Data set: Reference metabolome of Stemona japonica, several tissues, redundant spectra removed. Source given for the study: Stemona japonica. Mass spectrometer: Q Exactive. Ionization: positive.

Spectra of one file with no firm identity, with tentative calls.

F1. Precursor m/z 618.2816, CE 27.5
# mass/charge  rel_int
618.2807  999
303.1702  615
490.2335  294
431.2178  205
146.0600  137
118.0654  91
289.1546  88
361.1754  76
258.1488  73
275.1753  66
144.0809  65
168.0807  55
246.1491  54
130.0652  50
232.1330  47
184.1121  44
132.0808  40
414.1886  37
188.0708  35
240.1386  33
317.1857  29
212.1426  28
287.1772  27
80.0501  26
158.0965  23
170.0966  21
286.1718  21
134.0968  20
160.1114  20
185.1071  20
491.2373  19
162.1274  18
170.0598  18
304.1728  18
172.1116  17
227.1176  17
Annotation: Formula candidates: C34H40N3O8+ (score 0.12, explains 100%). Low-mass fragments fit 144.0809 C10H10N+, 132.0808 C9H10N+, 130.0652 C9H8N+, 118.0654 C8H8N+.

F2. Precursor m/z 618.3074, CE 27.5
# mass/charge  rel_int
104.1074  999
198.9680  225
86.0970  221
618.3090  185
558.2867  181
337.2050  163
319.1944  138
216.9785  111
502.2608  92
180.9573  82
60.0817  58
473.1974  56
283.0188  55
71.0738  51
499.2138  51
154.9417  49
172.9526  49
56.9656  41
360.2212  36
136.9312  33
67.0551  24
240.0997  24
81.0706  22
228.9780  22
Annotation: Formula candidates: C31H49NNaO8S+ (score 0.11, explains 80%). Losses from the precursor: C2H4O2 to 558.2867. Low-mass fragments fit 104.1074 C5H14NO+, 86.0970 C5H12N+. Often a marker: 104.1074 (choline), 86.0970 (leucine or isoleucine immonium); isomers are possible.

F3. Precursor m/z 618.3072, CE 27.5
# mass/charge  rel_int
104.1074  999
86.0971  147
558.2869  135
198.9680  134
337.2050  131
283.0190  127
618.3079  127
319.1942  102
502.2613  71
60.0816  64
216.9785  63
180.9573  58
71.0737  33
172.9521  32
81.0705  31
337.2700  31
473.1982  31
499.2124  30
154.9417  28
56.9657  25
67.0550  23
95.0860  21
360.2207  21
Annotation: Formula candidates: C31H49NNaO8S+ (score 0.12, explains 74%). Losses from the precursor: C2H4O2 to 558.2869. Low-mass fragments fit 104.1074 C5H14NO+. Often a marker: 104.1074 (choline); isomers are possible.
